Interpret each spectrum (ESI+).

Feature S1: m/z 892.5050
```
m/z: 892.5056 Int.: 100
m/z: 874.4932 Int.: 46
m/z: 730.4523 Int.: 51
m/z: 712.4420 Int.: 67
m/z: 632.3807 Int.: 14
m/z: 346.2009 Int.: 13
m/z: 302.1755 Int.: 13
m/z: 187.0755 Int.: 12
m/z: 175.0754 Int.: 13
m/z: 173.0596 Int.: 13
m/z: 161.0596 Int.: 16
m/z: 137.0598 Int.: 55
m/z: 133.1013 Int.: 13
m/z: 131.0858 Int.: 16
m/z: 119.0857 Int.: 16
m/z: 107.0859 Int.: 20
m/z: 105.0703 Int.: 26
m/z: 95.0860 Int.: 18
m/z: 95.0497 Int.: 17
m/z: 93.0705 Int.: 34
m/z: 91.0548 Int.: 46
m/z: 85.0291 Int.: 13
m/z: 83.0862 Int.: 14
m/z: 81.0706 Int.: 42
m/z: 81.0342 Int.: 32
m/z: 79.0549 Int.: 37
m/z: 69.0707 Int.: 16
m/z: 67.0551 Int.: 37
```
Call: Losses from the precursor: C6H10O5 to 730.4523, C6H12O6 to 712.4420. Fragments with one fitting formula: 133.1013 C10H13+, 131.0858 C10H11+, 119.0857 C9H11+, 107.0859 C8H11+, 105.0703 C8H9+, 95.0860 C7H11+, 95.0497 C6H7O+, 93.0705 C7H9+, 91.0548 C7H7+, 85.0291 C4H5O2+, 83.0862 C6H11+, 81.0706 C6H9+, 81.0342 C5H5O+, 79.0549 C6H7+. Energy setting: 27.5.

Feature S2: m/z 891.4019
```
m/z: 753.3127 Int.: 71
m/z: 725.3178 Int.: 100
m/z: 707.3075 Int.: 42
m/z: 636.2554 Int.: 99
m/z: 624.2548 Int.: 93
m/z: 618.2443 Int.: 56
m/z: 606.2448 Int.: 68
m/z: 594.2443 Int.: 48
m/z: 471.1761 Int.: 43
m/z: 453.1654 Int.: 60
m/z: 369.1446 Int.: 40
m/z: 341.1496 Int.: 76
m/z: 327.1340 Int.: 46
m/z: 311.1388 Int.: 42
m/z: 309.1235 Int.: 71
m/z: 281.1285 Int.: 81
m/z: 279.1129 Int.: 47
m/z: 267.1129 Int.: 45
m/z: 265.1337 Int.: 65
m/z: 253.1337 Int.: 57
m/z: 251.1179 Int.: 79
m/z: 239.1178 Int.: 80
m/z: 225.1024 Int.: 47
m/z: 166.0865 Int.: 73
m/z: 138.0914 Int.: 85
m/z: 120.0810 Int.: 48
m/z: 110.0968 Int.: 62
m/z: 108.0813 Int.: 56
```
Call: Fragments with one fitting formula: 138.0914 C8H12NO+, 120.0810 C8H10N+, 110.0968 C7H12N+, 108.0813 C7H10N+. Energy setting: 27.5.

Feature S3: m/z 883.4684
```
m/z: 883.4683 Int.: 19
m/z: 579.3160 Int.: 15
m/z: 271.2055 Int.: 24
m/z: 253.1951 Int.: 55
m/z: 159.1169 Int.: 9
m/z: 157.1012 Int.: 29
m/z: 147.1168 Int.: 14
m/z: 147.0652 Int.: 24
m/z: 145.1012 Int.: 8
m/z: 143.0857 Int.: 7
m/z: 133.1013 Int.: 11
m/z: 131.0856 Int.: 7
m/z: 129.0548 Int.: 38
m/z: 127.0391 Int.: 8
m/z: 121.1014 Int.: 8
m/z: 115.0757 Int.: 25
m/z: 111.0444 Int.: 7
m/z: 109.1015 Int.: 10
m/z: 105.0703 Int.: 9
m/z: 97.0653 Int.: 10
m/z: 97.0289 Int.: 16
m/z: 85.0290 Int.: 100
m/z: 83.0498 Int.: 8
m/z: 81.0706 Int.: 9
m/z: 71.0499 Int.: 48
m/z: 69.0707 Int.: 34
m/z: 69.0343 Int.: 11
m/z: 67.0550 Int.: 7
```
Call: [M+H]+ of C45H70O17; a weak lead is C=C1CCC2(OC1)OC1CC3C4CC=C5CC(OC6OC(CO)C(OC7OC(CO)C(O)C(O)C7O)C(O)C6OC6OC(C)C(O)C(O)C6O)CCC5(C)C4CCC3(C)C1C2C or something close to it. Class: Steroids and steroid derivatives. Energy setting: 27.5.
Peaks:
883.4683: precursor
579.3160: C31H47O10+
271.2055: C19H27O+
253.1951: C19H25+
159.1169: C12H15+
157.1012: C12H13+
147.1168: C11H15+
147.0652: C6H11O4+
145.1012: C11H13+
143.0857: C11H11+
133.1013: C10H13+
131.0856: C10H11+
129.0548: C6H9O3+
127.0391: C6H7O3+
121.1014: C9H13+
115.0757: C6H11O2+
111.0444: C6H7O2+
109.1015: C8H13+
105.0703: C8H9+
97.0653: C6H9O+
97.0289: C5H5O2+
85.0290: C4H5O2+
83.0498: C5H7O+
81.0706: C6H9+
71.0499: C4H7O+
69.0707: C5H9+
69.0343: C4H5O+
67.0550: C5H7+

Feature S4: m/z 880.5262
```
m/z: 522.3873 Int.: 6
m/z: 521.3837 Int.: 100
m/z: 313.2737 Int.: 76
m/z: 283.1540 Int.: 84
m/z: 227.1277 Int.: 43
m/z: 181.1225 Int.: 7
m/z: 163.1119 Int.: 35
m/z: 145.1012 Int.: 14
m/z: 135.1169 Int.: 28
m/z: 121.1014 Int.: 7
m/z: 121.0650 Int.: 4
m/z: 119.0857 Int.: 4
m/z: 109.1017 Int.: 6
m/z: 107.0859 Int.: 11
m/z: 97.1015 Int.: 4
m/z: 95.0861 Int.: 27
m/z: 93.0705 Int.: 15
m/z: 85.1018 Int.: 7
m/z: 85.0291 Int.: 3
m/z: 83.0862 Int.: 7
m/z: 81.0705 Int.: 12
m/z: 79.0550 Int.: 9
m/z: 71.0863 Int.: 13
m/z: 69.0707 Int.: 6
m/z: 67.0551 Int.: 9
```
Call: Likely formula C43H74O17 ([M+NH4]+, ion C43H78NO17+). Energy setting: 27.5.
Peaks:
521.3837: C31H53O6+
313.2737: C19H37O3+
283.1540: C15H23O5+
227.1277: C12H19O4+
181.1225: C11H17O2+
163.1119: C11H15O+
145.1012: C11H13+
135.1169: C10H15+
121.1014: C9H13+
121.0650: C8H9O+
109.1017: C8H13+
107.0859: C8H11+
95.0861: C7H11+
93.0705: C7H9+
85.1018: C6H13+
83.0862: C6H11+
81.0705: C6H9+
79.0550: C6H7+
71.0863: C5H11+
69.0707: C5H9+
67.0551: C5H7+

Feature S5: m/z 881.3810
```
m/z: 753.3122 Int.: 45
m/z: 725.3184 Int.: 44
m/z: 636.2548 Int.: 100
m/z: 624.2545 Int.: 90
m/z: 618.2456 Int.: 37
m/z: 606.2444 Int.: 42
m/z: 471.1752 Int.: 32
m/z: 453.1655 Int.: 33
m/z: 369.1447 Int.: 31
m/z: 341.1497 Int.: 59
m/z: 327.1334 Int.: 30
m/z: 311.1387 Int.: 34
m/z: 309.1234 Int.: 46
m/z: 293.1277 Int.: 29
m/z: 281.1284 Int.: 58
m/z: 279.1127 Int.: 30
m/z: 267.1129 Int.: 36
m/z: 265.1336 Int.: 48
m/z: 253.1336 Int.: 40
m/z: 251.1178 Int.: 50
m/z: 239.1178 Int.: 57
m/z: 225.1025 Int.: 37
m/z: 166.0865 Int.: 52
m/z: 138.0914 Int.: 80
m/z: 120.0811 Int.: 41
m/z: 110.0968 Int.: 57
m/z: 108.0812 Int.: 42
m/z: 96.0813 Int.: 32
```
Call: Fragments with one fitting formula: 138.0914 C8H12NO+, 120.0811 C8H10N+, 110.0968 C7H12N+, 108.0812 C7H10N+, 96.0813 C6H10N+. Energy setting: 27.5.

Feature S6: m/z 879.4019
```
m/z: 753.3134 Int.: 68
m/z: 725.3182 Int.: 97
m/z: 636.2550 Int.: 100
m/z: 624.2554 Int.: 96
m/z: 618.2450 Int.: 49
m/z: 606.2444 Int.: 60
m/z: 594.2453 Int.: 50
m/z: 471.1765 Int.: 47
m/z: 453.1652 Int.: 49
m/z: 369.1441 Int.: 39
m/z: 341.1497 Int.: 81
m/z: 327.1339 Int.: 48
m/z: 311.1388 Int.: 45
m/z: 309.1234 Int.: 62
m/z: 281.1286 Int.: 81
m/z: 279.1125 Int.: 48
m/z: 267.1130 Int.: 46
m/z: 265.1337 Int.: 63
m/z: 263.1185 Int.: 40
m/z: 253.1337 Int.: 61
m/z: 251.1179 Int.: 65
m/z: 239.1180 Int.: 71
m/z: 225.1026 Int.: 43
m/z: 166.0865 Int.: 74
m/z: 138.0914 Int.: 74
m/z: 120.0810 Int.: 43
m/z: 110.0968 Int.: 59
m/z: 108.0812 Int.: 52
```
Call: Fragments with one fitting formula: 138.0914 C8H12NO+, 120.0810 C8H10N+, 110.0968 C7H12N+, 108.0812 C7H10N+. Energy setting: 27.5.

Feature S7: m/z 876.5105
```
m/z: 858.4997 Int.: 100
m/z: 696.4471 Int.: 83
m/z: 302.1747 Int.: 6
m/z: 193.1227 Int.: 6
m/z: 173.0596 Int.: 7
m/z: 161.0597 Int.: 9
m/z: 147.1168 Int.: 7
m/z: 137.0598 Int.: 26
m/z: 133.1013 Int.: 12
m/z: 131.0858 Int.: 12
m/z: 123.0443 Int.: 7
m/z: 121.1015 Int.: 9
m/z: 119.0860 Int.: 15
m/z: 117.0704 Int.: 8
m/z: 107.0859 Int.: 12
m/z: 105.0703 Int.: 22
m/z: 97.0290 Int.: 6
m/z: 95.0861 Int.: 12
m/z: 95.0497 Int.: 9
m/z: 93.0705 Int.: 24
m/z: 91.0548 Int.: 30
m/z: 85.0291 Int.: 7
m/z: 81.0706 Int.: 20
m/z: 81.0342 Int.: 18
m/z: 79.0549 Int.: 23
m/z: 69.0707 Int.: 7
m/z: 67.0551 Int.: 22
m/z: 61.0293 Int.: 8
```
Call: Best ion formula, uncertain: C47H74NO14+. Energy setting: 27.5.
Peaks:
858.4997: C47H72NO13+
696.4471: C41H62NO8+
302.1747: C18H24NO3+
193.1227: C12H17O2+
173.0596: C11H9O2+
161.0597: C10H9O2+
147.1168: C11H15+
137.0598: C8H9O2+
133.1013: C10H13+
131.0858: C10H11+
123.0443: C7H7O2+
121.1015: C9H13+
119.0860: C9H11+
117.0704: C9H9+
107.0859: C8H11+
105.0703: C8H9+
97.0290: C5H5O2+
95.0861: C7H11+
95.0497: C6H7O+
93.0705: C7H9+
91.0548: C7H7+
85.0291: C4H5O2+
81.0706: C6H9+
81.0342: C5H5O+
79.0549: C6H7+
69.0707: C5H9+
67.0551: C5H7+
61.0293: C2H5O2+

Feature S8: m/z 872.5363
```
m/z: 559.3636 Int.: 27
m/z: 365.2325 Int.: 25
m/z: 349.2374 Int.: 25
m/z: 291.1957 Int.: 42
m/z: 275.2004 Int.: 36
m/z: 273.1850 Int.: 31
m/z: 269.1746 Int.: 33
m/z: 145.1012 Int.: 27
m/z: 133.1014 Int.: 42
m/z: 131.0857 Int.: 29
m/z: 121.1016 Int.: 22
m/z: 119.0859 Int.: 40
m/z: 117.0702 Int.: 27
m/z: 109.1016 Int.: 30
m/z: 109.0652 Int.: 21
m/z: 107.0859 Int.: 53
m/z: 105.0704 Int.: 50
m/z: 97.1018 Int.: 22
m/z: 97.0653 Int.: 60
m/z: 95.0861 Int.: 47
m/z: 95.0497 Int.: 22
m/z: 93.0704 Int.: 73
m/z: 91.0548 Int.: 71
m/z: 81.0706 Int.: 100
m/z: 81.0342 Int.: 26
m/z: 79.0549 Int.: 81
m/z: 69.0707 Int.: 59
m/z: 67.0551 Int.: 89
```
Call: Fragments with one fitting formula: 145.1012 C11H13+, 133.1014 C10H13+, 131.0857 C10H11+, 121.1016 C9H13+, 119.0859 C9H11+, 117.0702 C9H9+, 109.1016 C8H13+, 109.0652 C7H9O+, 107.0859 C8H11+, 105.0704 C8H9+, 97.1018 C7H13+, 97.0653 C6H9O+, 95.0861 C7H11+, 95.0497 C6H7O+, 93.0704 C7H9+, 91.0548 C7H7+, 81.0706 C6H9+, 81.0342 C5H5O+, 79.0549 C6H7+. Energy setting: 27.5.

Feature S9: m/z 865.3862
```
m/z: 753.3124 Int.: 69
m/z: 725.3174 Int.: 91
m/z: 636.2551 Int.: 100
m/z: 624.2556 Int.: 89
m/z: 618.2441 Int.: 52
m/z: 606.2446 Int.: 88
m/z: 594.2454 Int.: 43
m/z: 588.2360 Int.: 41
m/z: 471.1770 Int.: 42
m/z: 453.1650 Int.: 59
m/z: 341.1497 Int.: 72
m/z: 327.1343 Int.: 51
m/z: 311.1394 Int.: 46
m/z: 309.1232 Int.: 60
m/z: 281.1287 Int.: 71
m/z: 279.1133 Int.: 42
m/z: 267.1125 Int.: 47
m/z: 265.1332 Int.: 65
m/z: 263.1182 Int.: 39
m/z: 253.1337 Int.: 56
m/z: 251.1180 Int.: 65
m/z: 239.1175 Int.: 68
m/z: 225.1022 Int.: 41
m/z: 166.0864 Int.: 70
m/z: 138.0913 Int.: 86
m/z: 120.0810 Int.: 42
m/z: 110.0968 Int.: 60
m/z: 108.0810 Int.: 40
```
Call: Fragments with one fitting formula: 138.0913 C8H12NO+, 120.0810 C8H10N+, 110.0968 C7H12N+, 108.0810 C7H10N+. Energy setting: 27.5.

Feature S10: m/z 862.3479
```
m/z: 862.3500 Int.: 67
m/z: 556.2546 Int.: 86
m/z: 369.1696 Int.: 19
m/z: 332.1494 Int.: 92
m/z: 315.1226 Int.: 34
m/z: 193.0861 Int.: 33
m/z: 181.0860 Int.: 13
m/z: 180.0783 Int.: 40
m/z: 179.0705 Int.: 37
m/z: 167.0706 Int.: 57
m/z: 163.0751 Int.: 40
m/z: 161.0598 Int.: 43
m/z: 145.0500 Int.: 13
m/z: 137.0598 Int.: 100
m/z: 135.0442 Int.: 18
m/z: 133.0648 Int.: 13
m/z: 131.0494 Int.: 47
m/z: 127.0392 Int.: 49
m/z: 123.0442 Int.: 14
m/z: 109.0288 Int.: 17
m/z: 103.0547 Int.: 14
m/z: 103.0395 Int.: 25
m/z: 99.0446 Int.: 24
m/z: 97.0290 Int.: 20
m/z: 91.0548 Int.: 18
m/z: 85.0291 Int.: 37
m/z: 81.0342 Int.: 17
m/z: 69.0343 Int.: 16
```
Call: Fragments with one fitting formula: 145.0500 C6H9O4+, 127.0392 C6H7O3+, 123.0442 C7H7O2+, 109.0288 C6H5O2+, 103.0547 C8H7+, 103.0395 C4H7O3+, 99.0446 C5H7O2+, 97.0290 C5H5O2+, 91.0548 C7H7+, 85.0291 C4H5O2+, 81.0342 C5H5O+. Energy setting: 27.5.

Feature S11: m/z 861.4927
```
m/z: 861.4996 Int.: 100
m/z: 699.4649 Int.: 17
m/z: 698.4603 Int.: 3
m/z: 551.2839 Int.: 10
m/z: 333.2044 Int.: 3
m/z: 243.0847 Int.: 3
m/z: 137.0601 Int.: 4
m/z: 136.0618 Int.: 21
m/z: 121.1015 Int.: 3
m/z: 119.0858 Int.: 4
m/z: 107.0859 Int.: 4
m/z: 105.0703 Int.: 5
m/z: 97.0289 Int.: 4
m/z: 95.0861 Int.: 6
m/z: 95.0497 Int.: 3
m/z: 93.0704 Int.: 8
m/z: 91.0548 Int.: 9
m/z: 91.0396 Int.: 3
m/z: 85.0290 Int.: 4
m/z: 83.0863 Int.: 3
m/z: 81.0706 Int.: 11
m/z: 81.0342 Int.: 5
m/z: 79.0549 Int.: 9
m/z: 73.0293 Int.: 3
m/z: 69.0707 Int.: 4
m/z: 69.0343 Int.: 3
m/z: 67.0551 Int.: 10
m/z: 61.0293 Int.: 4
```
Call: Fragments with one fitting formula: 136.0618 C5H6N5+, 121.1015 C9H13+, 119.0858 C9H11+, 107.0859 C8H11+, 105.0703 C8H9+, 97.0289 C5H5O2+, 95.0861 C7H11+, 95.0497 C6H7O+, 93.0704 C7H9+, 91.0548 C7H7+, 91.0396 C3H7O3+, 85.0290 C4H5O2+, 81.0706 C6H9+, 81.0342 C5H5O+, 79.0549 C6H7+. Energy setting: 27.5.

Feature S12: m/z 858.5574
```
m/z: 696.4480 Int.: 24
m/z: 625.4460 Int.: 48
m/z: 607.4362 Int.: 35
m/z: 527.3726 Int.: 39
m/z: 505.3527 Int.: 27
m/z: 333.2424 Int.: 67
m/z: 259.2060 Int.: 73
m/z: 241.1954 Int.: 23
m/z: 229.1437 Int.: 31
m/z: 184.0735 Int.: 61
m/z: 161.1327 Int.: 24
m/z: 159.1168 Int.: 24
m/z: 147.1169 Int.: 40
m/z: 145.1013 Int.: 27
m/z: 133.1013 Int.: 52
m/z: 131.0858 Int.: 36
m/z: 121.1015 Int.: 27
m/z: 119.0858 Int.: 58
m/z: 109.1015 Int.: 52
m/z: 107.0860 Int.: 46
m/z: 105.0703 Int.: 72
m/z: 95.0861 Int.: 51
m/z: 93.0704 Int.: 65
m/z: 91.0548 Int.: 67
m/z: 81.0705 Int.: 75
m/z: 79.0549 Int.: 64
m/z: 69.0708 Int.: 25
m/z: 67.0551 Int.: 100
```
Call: Fragments with one fitting formula: 161.1327 C12H17+, 159.1168 C12H15+, 147.1169 C11H15+, 145.1013 C11H13+, 133.1013 C10H13+, 131.0858 C10H11+, 121.1015 C9H13+, 119.0858 C9H11+, 109.1015 C8H13+, 107.0860 C8H11+, 105.0703 C8H9+, 95.0861 C7H11+, 93.0704 C7H9+, 91.0548 C7H7+, 81.0705 C6H9+, 79.0549 C6H7+. Energy setting: 27.5.

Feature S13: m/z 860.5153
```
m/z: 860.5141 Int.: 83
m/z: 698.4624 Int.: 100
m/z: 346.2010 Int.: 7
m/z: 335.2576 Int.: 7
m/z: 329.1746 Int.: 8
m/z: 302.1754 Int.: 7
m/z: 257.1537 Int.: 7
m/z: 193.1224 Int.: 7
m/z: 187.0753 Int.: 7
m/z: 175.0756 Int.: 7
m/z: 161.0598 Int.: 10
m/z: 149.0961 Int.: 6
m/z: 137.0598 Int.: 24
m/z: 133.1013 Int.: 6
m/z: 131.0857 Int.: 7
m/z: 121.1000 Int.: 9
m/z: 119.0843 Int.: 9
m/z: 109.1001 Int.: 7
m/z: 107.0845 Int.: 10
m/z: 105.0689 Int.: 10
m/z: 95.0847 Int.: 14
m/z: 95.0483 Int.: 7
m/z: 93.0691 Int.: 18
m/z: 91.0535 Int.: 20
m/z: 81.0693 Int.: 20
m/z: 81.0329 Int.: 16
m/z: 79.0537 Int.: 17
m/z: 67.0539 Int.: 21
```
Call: Losses from the precursor: C6H10O5 to 698.4624. Fragments with one fitting formula: 149.0961 C10H13O+, 133.1013 C10H13+, 131.0857 C10H11+, 67.0539 C5H7+. Energy setting: 27.5.

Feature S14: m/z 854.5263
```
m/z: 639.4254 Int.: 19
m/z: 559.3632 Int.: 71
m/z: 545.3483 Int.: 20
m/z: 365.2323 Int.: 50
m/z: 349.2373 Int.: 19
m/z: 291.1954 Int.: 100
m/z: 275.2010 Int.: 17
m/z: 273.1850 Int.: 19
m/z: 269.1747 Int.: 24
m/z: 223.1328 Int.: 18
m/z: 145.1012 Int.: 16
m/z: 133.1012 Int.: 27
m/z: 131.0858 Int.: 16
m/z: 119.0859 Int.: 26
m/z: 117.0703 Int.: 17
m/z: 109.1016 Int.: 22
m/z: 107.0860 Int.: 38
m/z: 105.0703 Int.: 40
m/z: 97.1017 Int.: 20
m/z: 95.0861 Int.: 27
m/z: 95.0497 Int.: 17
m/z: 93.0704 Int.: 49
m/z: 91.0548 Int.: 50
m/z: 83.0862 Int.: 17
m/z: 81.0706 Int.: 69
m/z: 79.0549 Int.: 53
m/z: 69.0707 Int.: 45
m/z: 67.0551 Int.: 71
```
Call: Fragments with one fitting formula: 145.1012 C11H13+, 133.1012 C10H13+, 131.0858 C10H11+, 119.0859 C9H11+, 117.0703 C9H9+, 109.1016 C8H13+, 107.0860 C8H11+, 105.0703 C8H9+, 97.1017 C7H13+, 95.0861 C7H11+, 95.0497 C6H7O+, 93.0704 C7H9+, 91.0548 C7H7+, 83.0862 C6H11+, 81.0706 C6H9+, 79.0549 C6H7+. Energy setting: 27.5.

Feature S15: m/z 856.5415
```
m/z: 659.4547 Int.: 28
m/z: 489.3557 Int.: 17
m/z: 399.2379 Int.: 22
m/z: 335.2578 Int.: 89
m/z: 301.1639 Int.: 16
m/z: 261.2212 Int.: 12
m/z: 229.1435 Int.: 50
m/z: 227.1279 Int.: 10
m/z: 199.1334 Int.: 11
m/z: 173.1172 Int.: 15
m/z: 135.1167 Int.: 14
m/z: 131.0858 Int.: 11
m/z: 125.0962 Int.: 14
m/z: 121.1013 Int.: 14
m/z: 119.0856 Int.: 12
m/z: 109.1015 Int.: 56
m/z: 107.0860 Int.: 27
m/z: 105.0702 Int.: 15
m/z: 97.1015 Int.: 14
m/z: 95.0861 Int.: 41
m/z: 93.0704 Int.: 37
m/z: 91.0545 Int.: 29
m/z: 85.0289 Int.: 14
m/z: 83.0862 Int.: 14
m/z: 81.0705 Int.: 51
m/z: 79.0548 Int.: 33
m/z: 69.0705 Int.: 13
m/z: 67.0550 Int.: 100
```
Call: Fragments with one fitting formula: 135.1167 C10H15+, 131.0858 C10H11+, 125.0962 C8H13O+, 121.1013 C9H13+, 119.0856 C9H11+, 109.1015 C8H13+, 107.0860 C8H11+, 105.0702 C8H9+, 97.1015 C7H13+, 95.0861 C7H11+, 93.0704 C7H9+, 91.0545 C7H7+, 85.0289 C4H5O2+, 83.0862 C6H11+, 81.0705 C6H9+, 79.0548 C6H7+, 69.0705 C5H9+. Energy setting: 27.5.

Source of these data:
Organism listed for the study: Musa balbisiana
Mass spectrometer: Q Exactive
Study: Reference metabolome of Musa balbisiana, several tissues, redundant spectra removed
